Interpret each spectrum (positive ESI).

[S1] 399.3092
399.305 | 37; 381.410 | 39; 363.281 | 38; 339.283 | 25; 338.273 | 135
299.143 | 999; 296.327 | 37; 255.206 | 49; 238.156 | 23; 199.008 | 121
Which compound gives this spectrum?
Ion formula C21H44NaO5+; adduct and structure open. Another ion of the same compound would help confirm this. Some main peaks are unassigned, so the spectrum may be mixed. Retention time: 6.2 min.

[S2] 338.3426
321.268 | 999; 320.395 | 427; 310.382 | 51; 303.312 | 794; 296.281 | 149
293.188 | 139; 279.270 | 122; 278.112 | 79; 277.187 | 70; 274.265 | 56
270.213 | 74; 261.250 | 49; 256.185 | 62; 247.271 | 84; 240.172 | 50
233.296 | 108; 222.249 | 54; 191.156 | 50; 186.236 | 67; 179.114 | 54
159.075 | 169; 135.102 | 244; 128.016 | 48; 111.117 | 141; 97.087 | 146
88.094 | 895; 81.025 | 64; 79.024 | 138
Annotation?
Ion formula probably C22H44NO+. A better scan would help confirm this. Some main peaks are unassigned, so the spectrum may be mixed. Retention time: 9.0 min.

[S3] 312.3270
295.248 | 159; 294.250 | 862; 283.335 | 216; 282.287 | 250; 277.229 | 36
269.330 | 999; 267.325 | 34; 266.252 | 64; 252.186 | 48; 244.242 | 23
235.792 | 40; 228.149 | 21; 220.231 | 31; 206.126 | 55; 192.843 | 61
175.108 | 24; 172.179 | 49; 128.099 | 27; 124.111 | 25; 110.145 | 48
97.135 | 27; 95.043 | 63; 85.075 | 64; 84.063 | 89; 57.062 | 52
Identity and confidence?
Ion formula probably C20H42NO+. Another ion of the same compound would help confirm this. Some main peaks are unassigned, so the spectrum may be mixed. Retention time: 7.8 min.

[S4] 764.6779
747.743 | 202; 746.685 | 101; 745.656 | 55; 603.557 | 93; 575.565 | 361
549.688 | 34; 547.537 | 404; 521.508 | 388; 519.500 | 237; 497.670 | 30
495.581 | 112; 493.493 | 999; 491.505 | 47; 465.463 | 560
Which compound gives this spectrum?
Ion formula probably C47H90NO6+. Retention time: 26.2 min.

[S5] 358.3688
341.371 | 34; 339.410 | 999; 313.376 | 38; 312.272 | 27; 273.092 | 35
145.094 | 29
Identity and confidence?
Ion formula probably C22H48NO2+. Retention time: 10.3 min.

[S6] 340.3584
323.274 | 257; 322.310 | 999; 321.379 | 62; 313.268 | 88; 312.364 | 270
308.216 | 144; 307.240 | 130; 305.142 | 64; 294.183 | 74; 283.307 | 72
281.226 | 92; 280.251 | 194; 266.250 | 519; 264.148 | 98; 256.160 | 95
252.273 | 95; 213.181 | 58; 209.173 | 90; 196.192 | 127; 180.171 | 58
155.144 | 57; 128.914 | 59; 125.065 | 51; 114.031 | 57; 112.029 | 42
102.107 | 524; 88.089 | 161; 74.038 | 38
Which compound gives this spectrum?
Neutral losses: CO to 312.364. Low-mass fragments fit 155.144 C10H19O+. Retention time: 11.2 min.

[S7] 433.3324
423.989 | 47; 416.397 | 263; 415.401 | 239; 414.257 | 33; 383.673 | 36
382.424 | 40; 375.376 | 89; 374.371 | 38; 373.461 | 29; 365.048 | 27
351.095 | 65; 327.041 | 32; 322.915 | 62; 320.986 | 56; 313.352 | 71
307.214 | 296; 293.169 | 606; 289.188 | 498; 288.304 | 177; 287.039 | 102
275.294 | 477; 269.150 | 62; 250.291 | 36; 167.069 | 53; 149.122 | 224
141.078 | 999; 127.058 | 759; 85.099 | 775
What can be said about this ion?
Ion formula probably C27H45O4+. A better scan would help confirm this. Some main peaks are unassigned, so the spectrum may be mixed. Retention time: 14.2 min.

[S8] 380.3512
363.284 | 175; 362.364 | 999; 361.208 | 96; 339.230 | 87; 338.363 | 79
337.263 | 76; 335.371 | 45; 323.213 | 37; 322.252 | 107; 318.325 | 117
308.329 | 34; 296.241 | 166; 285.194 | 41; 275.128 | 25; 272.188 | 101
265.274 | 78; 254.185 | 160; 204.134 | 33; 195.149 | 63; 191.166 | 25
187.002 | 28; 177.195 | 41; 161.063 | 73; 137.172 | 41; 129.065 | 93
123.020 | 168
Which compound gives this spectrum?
Ion formula probably C22H47NNaO2+. Another ion of the same compound would help confirm this. Some main peaks are unassigned, so the spectrum may be mixed. Retention time: 11.1 min.

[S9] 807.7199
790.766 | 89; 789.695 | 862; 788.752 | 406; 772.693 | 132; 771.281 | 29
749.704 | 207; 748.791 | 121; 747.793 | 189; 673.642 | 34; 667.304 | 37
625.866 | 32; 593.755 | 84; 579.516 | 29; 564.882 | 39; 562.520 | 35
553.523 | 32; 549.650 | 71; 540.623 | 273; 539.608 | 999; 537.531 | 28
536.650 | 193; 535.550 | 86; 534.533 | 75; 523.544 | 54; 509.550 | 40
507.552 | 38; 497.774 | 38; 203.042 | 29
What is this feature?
Ion formula probably C49H95N2O6+. Another ion of the same compound would help confirm this. Retention time: 26.8 min.

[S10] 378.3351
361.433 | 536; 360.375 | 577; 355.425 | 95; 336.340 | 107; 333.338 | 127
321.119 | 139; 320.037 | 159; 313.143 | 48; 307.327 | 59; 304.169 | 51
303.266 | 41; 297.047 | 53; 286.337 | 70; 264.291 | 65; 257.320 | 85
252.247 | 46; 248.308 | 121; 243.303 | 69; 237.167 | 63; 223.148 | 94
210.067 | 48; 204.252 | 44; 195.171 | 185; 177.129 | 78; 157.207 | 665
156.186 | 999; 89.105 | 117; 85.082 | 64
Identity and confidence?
Ion formula C22H45NNaO2+; adduct and structure open. Another ion of the same compound would help confirm this. Some main peaks are unassigned, so the spectrum may be mixed. Retention time: 8.8 min.

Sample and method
Species: Homo sapiens
Acquired on: LTQ Orbitrap Velos
Study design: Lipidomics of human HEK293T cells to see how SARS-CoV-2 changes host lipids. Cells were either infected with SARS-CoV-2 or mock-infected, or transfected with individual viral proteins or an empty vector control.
Run details: time: 48 h; strain: HEK293T; treatment: viral protein orf6 plasmid; material: cells
Dataset: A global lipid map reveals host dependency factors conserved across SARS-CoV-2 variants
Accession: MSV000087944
